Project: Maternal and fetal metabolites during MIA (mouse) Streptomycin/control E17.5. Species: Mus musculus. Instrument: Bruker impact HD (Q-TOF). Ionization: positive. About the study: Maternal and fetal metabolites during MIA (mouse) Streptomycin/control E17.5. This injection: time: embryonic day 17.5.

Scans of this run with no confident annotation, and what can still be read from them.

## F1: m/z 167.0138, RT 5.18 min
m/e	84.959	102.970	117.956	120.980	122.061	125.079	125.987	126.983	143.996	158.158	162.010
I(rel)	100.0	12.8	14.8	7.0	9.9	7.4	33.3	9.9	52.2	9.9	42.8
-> Reads as inorganic or metal-containing ion.

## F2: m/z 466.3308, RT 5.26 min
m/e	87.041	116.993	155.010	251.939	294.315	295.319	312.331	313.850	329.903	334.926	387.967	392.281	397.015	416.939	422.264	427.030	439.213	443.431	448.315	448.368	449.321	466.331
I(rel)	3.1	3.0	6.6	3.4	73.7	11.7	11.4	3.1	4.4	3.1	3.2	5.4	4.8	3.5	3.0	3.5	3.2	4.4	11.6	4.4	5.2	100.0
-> Tentatively the lipid LPE O-18:1 (C23H48NO6P, [M+H]+).
Peaks: 155.010: C3H8O5P+ | 294.315: C20H40N+ | 422.264: C20H41NO6P+ | 466.331: C23H49NO6P+ (precursor)

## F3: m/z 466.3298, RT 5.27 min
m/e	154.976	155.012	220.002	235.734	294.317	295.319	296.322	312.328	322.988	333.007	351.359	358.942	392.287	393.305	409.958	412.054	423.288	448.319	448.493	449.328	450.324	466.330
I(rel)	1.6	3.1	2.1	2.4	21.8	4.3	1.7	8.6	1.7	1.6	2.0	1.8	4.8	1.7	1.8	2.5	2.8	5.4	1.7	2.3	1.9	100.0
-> Tentatively the lipid LPE O-18:1 (C23H48NO6P, [M+H]+).
Peaks: 154.976: C2H4O6P+ | 294.317: C20H40N+ | 312.328: C20H42NO+ | 423.288: C21H44O6P+ | 448.319: C23H47NO5P+ | 466.330: C23H49NO6P+ (precursor)

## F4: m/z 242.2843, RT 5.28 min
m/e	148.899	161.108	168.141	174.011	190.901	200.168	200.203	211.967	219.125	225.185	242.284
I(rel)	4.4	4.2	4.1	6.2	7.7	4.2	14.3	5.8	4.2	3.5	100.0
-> Tentative composition C16H36N+.

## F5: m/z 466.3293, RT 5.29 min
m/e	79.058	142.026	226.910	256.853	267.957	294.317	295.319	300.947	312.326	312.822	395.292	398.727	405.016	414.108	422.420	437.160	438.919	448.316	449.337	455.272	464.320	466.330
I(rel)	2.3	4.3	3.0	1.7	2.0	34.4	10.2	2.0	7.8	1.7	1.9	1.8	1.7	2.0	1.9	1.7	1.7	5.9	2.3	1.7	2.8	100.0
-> Likely the lipid LPE O-18:1 (C23H48NO6P, [M+H]+).
Peaks: 142.026: C2H9NO4P+ | 294.317: C20H40N+ | 312.326: C20H42NO+ | 395.292: C20H44O5P+ | 466.330: C23H49NO6P+ (precursor)

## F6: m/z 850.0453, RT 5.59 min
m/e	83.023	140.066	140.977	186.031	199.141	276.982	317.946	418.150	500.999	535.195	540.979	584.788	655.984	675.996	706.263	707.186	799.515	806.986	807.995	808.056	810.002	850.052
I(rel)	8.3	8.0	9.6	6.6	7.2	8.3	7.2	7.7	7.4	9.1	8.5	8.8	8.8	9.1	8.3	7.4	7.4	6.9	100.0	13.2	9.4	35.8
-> Precursor loses C3H6 to 807.995.

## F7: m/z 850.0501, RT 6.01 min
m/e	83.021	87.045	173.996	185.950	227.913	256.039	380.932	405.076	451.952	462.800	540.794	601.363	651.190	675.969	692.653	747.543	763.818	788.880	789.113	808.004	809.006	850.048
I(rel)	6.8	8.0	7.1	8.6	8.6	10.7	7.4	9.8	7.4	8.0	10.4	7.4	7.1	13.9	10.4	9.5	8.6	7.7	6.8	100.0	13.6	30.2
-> Precursor loses C3H6 to 808.004.

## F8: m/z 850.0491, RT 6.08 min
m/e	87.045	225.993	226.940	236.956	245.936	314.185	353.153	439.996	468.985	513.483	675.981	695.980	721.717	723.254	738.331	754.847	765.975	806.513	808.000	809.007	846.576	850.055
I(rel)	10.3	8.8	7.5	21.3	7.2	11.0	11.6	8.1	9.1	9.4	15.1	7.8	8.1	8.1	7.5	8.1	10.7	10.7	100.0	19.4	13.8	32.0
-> Precursor loses C3H6 to 808.000.

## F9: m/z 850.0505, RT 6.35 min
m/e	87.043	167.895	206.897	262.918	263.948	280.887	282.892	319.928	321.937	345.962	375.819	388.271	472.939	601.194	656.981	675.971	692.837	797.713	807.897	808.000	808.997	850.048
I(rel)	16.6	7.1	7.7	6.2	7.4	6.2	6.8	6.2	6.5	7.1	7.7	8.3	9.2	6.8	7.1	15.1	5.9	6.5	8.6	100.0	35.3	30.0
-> Precursor loses C3H6 to 808.000.

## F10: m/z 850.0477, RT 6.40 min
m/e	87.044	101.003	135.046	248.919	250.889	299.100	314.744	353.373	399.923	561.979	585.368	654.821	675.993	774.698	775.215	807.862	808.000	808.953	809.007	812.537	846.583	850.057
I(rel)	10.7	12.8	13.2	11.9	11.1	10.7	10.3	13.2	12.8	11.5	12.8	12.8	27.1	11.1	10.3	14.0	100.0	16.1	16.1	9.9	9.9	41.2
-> Precursor loses C3H6 to 808.000.

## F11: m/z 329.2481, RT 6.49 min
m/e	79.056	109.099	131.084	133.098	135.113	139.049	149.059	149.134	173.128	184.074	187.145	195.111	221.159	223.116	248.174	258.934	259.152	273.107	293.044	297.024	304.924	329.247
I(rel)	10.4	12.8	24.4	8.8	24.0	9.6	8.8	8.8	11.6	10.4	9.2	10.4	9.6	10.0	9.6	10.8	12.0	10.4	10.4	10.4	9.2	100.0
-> No confident match or formula.

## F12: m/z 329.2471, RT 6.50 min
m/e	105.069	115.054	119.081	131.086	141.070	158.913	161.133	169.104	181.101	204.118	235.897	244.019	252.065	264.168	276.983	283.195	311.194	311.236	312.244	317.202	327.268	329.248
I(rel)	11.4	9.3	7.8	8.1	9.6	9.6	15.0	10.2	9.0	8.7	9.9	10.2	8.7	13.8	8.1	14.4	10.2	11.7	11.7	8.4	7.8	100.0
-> Tentative composition C22H33O2+.

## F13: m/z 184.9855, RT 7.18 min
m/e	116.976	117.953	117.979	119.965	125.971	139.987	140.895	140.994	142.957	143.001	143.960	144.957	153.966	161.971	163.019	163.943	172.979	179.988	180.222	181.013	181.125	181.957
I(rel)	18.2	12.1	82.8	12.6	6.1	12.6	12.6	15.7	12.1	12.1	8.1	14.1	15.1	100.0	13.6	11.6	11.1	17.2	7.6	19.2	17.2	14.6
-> Reads as inorganic or metal-containing ion. This scan alone may not settle the call.

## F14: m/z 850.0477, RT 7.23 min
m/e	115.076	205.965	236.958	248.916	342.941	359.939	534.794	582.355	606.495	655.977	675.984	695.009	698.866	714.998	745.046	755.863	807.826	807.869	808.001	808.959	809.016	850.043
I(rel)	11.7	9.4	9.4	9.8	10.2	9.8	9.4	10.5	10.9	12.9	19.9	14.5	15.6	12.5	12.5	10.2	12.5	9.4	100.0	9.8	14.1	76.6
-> Precursor loses C3H6 to 808.001.

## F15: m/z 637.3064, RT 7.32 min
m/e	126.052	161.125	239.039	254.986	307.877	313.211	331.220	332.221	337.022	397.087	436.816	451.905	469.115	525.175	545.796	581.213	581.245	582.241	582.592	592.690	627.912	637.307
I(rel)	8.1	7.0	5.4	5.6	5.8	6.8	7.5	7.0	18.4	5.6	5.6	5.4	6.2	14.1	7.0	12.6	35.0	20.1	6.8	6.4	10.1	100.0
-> Tentative composition C23H46N6NaO13+. This scan alone may not settle the call.

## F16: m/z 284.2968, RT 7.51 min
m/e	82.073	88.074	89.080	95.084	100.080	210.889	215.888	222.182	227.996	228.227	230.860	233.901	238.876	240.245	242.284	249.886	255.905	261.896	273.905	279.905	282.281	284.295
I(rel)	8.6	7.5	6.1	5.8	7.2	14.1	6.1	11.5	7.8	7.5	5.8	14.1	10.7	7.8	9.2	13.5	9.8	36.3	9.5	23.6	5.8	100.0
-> Tentative composition C18H38NO+. This scan alone may not settle the call. Some main peaks are unassigned, so the spectrum may be mixed.

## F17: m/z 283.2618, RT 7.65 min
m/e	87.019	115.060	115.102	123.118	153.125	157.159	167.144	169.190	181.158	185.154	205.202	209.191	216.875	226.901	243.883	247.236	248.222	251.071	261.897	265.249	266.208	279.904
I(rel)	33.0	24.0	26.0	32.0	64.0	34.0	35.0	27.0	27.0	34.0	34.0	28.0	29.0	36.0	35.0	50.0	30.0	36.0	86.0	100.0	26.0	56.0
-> No annotation.

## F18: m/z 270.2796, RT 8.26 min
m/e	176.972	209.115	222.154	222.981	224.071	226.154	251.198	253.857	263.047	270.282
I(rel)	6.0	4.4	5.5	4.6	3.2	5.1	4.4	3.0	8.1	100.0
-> Tentative composition C17H36NO+. This scan alone may not settle the call.

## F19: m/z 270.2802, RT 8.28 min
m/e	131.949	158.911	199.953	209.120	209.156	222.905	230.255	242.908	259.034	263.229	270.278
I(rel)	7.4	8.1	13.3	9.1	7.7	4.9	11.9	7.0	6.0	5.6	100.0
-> Tentative composition C17H36NO+. This scan alone may not settle the call.

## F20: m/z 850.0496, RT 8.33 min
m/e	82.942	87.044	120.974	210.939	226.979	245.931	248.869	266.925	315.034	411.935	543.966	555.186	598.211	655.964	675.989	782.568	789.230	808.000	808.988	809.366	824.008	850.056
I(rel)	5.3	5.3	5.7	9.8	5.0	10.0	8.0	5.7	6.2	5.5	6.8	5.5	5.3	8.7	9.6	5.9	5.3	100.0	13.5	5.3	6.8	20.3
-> Precursor loses C3H6 to 808.000.

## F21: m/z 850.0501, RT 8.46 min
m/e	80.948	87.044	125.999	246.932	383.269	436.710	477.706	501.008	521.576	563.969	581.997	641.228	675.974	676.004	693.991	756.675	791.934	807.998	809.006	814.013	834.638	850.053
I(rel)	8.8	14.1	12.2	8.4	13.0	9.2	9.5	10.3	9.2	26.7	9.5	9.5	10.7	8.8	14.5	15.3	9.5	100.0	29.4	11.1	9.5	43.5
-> No annotation.

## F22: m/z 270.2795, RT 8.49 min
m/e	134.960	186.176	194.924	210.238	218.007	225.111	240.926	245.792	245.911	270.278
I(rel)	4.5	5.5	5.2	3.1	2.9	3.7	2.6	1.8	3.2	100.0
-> Tentative composition C17H36NO+. This scan alone may not settle the call.
